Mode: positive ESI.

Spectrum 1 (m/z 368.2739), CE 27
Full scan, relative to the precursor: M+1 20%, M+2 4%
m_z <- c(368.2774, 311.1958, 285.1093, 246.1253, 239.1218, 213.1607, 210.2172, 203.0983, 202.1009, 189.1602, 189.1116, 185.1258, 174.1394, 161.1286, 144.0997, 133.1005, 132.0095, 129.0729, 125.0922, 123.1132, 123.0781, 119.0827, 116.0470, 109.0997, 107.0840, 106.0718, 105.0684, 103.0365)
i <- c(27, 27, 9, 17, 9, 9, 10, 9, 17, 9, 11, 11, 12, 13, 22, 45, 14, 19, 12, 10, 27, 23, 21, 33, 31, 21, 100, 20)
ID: Low-mass fragments fit 133.1005 C10H13+, 109.0997 C8H13+, 107.0840 C8H11+, 105.0684 C8H9+. Retention time: 417 s.

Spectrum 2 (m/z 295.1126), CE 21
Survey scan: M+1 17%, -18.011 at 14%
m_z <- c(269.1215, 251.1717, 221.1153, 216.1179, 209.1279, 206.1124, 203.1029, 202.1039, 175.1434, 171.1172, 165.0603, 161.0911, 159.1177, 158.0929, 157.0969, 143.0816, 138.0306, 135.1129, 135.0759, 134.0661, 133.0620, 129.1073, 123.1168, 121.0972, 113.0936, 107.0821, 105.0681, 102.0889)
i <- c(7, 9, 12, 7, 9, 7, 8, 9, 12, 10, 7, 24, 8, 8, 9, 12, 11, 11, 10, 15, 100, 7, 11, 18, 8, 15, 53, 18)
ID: Mass differences fit C6H10O5 to 133.0620. Low-mass fragments fit 105.0681 C8H9+. Retention time: 418 s.

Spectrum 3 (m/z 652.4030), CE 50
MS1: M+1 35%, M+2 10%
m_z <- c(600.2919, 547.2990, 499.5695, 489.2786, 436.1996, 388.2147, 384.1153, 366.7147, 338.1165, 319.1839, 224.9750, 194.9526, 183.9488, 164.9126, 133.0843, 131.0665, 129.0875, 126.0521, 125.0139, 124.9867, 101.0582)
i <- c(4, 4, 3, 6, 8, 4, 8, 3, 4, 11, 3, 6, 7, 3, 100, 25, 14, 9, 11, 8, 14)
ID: [M+NH4]+ of C28H58O15, probably HO-PEG14-OH, OCCOCCOCCOCCOCCOCCOCCOCCOCCOCCOCCOCCOCCOCCO. This scan alone may not settle the call. Retention time: 443 s.
Ranked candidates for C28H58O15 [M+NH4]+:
  HO-PEG14-OH, OCCOCCOCCOCCOCCOCCOCCOCCOCCOCCOCCOCCOCCOCCO: 75%
  none of these: 25%

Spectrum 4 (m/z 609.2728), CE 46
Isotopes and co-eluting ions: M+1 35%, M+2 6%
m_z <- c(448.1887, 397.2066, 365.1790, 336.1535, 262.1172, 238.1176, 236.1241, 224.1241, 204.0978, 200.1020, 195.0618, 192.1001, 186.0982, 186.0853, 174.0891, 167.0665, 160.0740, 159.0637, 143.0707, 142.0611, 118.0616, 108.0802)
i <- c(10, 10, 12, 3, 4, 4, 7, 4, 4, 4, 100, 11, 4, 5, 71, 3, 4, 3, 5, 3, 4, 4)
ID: Composition C33H41N2O9+; not identified further. Retention time: 436 s.

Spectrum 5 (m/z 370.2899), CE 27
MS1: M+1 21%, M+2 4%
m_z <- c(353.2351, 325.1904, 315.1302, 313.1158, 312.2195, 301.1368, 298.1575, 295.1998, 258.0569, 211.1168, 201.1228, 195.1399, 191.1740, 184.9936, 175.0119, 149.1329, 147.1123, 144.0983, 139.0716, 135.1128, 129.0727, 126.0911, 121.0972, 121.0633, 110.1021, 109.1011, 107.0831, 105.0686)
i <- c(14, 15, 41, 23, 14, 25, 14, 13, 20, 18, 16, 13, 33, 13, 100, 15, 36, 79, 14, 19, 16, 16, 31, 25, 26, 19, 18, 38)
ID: Tentative composition C19H41NNaO4+. This ion alone may not settle the call. Much of the strong signal is not assigned to this ion. Retention time: 441 s.

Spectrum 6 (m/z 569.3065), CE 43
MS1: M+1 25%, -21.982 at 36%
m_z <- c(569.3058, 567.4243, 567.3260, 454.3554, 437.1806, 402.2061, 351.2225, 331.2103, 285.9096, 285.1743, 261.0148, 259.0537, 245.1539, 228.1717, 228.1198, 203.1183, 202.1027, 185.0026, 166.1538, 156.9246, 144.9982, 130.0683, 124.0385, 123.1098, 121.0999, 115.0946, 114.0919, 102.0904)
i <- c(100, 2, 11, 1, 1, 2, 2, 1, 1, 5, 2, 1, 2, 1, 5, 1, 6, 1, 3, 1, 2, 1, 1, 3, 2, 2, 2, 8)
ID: Tentative composition C24H50NaO13+. This ion alone may not settle the call. Retention time: 420 s.

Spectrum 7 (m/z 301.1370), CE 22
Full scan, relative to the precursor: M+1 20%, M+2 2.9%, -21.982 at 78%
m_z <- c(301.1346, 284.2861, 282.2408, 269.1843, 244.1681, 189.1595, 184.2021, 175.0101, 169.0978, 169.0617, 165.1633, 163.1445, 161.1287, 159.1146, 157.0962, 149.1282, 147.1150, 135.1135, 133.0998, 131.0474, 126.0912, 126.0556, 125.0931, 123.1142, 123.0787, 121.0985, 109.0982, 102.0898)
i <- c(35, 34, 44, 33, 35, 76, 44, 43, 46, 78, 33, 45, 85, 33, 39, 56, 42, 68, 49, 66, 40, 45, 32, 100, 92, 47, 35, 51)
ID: Tentative composition C16H22NaO4+. This scan alone may not settle the call. Retention time: 424 s.

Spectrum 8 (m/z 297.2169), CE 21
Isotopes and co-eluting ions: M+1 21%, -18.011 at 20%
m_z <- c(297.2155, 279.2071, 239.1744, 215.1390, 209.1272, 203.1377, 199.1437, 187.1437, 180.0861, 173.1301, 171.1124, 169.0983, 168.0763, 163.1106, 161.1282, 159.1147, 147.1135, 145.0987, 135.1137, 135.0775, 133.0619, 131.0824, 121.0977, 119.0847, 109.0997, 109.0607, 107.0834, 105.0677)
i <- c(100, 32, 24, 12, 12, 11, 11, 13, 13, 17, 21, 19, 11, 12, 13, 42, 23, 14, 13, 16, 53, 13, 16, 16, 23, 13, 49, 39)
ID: Mass differences fit H2O to 279.2071. Low-mass fragments fit 163.1106 C11H15O+, 159.1147 C12H15+, 119.0847 C9H11+, 109.0997 C8H13+. Retention time: 423 s.

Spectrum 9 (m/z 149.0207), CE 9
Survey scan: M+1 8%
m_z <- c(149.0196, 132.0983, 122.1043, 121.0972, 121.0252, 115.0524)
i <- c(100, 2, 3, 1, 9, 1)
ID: Mass differences fit CO to 121.0252. Retention time: 445 s.

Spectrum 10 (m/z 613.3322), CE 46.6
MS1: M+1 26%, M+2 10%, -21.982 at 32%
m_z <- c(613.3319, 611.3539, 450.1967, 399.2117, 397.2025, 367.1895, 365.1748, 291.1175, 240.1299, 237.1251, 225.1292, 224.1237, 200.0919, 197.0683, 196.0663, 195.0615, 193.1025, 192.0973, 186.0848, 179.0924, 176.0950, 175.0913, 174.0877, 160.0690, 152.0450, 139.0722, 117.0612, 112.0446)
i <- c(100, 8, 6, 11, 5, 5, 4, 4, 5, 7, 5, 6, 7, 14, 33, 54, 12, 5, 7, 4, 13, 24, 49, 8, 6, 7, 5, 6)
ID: Tentative composition C26H54NaO14+. This ion alone may not settle the call. Retention time: 433 s.

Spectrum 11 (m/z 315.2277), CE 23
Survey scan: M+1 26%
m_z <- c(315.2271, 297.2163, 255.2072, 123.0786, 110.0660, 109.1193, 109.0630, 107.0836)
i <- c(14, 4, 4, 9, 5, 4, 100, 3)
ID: Tentative composition C21H31O2+. This ion alone may not settle the call. Retention time: 436 s.

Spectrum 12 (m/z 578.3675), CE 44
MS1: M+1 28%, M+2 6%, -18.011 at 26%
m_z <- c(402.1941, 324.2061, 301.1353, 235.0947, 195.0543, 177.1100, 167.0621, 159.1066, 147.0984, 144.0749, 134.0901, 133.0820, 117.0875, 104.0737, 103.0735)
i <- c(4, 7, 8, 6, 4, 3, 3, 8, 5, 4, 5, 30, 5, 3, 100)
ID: Tentative composition C25H56NO13+. Retention time: 442 s.
Ranked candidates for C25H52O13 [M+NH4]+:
  COCCOCCOCCOCCOCCOCCOCCOCCOCCOCCOCCOCCO: 40%
  none of these: 60%

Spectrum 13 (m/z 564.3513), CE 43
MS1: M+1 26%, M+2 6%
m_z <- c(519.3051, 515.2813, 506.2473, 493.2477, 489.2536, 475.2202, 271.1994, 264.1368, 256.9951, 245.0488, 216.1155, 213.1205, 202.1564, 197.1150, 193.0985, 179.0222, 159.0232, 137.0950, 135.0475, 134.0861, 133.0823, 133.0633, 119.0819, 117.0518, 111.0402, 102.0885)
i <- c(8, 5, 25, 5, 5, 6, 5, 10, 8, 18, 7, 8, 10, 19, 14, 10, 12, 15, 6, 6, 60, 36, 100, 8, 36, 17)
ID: Tentative composition C24H54NO13+. This scan alone may not settle the call. Much of the strong signal is not assigned to this ion. Retention time: 427 s.

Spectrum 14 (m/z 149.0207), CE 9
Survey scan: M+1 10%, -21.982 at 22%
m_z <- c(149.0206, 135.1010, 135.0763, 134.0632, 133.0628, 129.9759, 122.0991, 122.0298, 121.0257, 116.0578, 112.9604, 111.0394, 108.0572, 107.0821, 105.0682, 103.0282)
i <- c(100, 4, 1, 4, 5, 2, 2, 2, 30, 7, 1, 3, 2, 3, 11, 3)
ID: Mass differences fit CO to 121.0257. Retention time: 424 s.

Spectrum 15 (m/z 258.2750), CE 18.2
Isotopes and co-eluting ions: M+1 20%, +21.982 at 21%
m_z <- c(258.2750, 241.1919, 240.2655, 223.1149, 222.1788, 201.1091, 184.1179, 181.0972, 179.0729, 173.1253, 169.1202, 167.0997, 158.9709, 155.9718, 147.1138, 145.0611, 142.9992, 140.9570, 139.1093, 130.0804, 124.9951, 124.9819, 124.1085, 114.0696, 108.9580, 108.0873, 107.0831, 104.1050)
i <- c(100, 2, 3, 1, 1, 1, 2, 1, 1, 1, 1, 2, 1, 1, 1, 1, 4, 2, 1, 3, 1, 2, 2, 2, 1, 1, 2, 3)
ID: Mass differences fit H2O to 240.2655. Retention time: 434 s.

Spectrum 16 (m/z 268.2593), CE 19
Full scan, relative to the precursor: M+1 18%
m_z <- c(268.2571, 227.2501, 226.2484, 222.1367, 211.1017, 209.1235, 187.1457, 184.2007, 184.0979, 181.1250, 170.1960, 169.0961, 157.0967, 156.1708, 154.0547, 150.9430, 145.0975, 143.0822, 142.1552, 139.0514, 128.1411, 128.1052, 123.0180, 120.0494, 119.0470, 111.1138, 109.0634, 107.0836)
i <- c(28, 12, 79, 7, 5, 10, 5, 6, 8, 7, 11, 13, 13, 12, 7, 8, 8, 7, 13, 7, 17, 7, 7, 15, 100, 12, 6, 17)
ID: Mass differences fit C2H2O to 226.2484. Retention time: 430 s.

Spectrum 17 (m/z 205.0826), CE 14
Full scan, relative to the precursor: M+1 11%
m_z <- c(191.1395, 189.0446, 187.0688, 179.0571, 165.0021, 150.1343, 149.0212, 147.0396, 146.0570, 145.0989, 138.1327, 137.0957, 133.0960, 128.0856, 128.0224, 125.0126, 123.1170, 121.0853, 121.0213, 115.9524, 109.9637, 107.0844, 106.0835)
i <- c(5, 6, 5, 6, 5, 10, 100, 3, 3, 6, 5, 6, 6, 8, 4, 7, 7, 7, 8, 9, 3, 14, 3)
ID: Mass differences fit C4H8 to 149.0212. Low-mass fragments fit 137.0957 C9H13O+, 133.0960 C5H13N2O2+, 121.0853 C5H13O3+, 107.0844 C8H11+. Retention time: 432 s.

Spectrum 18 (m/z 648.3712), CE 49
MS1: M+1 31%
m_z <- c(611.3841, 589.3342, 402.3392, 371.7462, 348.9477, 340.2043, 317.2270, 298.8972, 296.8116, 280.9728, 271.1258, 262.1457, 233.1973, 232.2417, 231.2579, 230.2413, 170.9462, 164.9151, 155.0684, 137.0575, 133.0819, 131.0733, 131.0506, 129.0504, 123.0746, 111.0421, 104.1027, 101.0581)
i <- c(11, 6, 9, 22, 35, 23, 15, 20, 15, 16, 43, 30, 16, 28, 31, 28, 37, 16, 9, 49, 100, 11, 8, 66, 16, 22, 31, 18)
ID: Tentative composition C28H58NO15+. This scan alone may not settle the call. Much of the strong signal is not assigned to this ion. Retention time: 416 s.

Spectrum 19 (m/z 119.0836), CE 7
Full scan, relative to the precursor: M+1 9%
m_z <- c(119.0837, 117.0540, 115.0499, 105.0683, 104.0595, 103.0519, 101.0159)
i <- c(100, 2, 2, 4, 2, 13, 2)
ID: Low-mass fragments fit 105.0683 C8H9+. Retention time: 436 s.

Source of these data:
Source: Homo sapiens
Mass spectrometer: Agilent 6550 QTOF
Material: follicular fluid
Clinical group: unexplained infertility
Method: RPLC positive mode
Sample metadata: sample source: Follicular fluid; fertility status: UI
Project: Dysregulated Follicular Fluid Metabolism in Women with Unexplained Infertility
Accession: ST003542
